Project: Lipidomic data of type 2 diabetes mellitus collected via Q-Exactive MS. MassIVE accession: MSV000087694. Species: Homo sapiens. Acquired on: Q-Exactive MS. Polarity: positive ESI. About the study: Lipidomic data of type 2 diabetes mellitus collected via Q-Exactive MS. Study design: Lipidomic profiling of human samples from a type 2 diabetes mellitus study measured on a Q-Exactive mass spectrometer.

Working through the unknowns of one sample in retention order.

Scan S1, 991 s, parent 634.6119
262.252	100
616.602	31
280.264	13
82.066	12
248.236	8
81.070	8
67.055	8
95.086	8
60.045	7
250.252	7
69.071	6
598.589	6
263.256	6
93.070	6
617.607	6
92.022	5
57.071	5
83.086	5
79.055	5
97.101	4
Ion formula C41H80NO3+; adduct and structure open.

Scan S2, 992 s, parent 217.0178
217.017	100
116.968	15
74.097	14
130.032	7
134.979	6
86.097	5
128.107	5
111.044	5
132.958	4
Likely inorganic or metal-containing ion. This scan alone may not settle the call. (p = 0.78)

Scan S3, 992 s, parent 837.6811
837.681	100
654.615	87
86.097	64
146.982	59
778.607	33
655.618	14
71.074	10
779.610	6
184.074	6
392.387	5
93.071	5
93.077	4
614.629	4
Ion formula C47H95N2NaO6P+; adduct and structure open.

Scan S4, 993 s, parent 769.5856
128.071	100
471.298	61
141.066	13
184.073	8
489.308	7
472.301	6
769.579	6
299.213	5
Fragments with one fitting formula: 141.066 C6H9N2O2+, 128.071 C6H10NO2+.

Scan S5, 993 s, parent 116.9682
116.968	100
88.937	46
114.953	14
Likely inorganic or metal-containing ion. (p = 0.80)

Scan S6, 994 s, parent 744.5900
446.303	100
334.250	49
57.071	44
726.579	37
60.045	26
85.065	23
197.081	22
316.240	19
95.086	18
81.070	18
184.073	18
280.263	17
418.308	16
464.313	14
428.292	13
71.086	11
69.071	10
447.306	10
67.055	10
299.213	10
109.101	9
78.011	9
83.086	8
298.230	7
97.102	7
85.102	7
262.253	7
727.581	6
Best ion formula, uncertain: C42H83NO7P+. This spectrum alone may not be enough to confirm it. (p = 0.66).
Annotated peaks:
  m/z 57.071 C4H9+
  m/z 60.045 C2H6NO+
  m/z 67.055 C5H7+
  m/z 69.071 C5H9+
  m/z 71.086 C5H11+
  m/z 81.070 C6H9+
  m/z 83.086 C6H11+
  m/z 85.065 C5H9O+
  m/z 85.102 C6H13+
  m/z 95.086 C7H11+
  m/z 97.102 C7H13+
  m/z 109.101 C8H13+
  m/z 184.073 C5H15NO4P+
  m/z 197.081 C10H13O4+
  m/z 262.253 C18H32N+
  m/z 280.263 C18H34NO+
  m/z 316.240 C21H32O2+•
  m/z 334.250 C21H34O3+•
  m/z 418.308 C22H45NO4P+
  m/z 428.292 C23H43NO4P+
  m/z 446.303 C23H45NO5P+
  m/z 464.313 C23H47NO6P+

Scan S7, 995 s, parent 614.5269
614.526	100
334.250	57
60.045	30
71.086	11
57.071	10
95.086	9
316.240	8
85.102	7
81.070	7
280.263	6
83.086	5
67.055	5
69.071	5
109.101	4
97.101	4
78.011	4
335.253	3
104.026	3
Fragments with one fitting formula: 109.101 C8H13+, 97.101 C7H13+, 95.086 C7H11+, 85.102 C6H13+, 83.086 C6H11+, 81.070 C6H9+, 71.086 C5H11+, 69.071 C5H9+, 67.055 C5H7+.

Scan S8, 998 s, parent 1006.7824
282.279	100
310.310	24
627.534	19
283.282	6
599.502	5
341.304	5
Ion formula C59H109NO9P+; adduct and structure open.

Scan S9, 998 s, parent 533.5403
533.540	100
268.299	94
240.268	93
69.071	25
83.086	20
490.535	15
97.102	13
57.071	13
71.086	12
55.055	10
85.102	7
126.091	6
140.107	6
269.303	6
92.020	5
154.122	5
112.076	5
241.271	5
Best ion formula, uncertain: C35H69N2O+.

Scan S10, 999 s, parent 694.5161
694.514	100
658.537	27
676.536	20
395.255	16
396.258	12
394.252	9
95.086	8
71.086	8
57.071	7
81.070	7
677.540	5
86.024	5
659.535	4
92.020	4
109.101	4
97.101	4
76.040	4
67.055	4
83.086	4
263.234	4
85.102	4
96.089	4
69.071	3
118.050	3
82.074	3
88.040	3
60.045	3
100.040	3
Fragments with one fitting formula: 118.050 C4H8NO3+, 109.101 C8H13+, 100.040 C4H6NO2+, 97.101 C7H13+, 95.086 C7H11+, 88.040 C3H6NO2+, 86.024 C3H4NO2+, 85.102 C6H13+, 83.086 C6H11+, 81.070 C6H9+, 76.040 C2H6NO2+, 71.086 C5H11+, 69.071 C5H9+, 67.055 C5H7+, 60.045 C2H6NO+.

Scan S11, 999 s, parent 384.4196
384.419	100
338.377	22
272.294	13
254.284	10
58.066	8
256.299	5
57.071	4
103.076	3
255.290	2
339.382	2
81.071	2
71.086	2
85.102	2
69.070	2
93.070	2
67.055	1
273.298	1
Ion formula C25H54NO+; adduct and structure open.

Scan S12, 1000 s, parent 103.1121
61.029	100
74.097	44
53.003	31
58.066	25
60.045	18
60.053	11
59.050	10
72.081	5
Fragments with one fitting formula: 74.097 C4H12N+, 59.050 C3H7O+, 58.066 C3H8N+.

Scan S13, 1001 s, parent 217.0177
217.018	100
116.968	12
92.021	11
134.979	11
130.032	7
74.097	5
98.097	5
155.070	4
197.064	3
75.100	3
Likely inorganic or metal-containing ion. This scan alone may not settle the call. (p = 0.78)

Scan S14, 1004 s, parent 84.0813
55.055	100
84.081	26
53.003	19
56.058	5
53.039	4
Best ion formula, uncertain: C5H10N+. (p = 0.85).
Annotated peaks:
  m/z 53.039 C4H5+ (loss of CH5N)
  m/z 55.055 C4H7+ (loss of CH3N)
  m/z 84.081 C5H10N+ precursor

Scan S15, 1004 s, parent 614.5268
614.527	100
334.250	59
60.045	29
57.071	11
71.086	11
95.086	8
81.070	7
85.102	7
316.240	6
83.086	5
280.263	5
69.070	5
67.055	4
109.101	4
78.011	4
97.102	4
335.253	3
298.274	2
Fragments with one fitting formula: 109.101 C8H13+, 97.102 C7H13+, 95.086 C7H11+, 85.102 C6H13+, 83.086 C6H11+, 81.070 C6H9+, 71.086 C5H11+, 69.070 C5H9+, 67.055 C5H7+.

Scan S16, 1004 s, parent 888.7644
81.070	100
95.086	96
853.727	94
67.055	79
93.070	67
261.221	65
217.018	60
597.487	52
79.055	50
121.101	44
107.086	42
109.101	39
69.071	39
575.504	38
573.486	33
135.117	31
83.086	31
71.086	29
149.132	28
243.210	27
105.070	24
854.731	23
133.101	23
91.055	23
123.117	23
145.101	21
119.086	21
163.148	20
Best ion formula, uncertain: C55H102NO7+.
Annotated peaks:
  m/z 67.055 C5H7+
  m/z 69.071 C5H9+
  m/z 71.086 C5H11+
  m/z 79.055 C6H7+
  m/z 81.070 C6H9+
  m/z 83.086 C6H11+
  m/z 91.055 C7H7+
  m/z 93.070 C7H9+
  m/z 95.086 C7H11+
  m/z 105.070 C8H9+
  m/z 107.086 C8H11+
  m/z 109.101 C8H13+
  m/z 119.086 C9H11+
  m/z 121.101 C9H13+
  m/z 123.117 C9H15+
  m/z 133.101 C10H13+
  m/z 135.117 C10H15+
  m/z 145.101 C11H13+
  m/z 149.132 C11H17+
  m/z 163.148 C12H19+
  m/z 575.504 C37H67O4+

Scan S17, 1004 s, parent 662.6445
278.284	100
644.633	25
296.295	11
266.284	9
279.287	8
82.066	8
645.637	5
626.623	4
A weak lead: Cer 43:2;O2, C43H83NO3, [M+H]+. (p = 0.54).
Annotated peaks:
  m/z 82.066 C5H8N+
  m/z 278.284 C19H36N+
  m/z 296.295 C19H38NO+
  m/z 626.623 C43H80NO+ (loss of 2 H2O)

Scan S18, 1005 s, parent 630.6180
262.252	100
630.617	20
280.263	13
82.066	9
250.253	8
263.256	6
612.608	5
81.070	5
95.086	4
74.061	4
Ion formula C42H80NO2+; adduct and structure open.

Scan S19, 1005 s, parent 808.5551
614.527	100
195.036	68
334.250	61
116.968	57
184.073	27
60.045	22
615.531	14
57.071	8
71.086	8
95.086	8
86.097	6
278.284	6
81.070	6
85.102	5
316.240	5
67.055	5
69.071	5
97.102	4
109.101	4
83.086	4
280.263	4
Fragments with one fitting formula: 95.086 C7H11+, 86.097 C5H12N+, 85.102 C6H13+, 81.070 C6H9+, 71.086 C5H11+.
